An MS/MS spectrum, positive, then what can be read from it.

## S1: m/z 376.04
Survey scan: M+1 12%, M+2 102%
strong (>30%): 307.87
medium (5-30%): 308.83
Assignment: Ion formula probably C15H17Cl3N3O2+. This scan alone may not settle the call. RT = 1.4 min Energy setting: 35.

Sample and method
Organism listed for the study: Lotus japonicus
Instrument: LTQ-FT (Thermo Fisher Scientific)
Sample metadata: tissue: stem; organism: Lotus japonicus; ecotype: B-129
Dataset: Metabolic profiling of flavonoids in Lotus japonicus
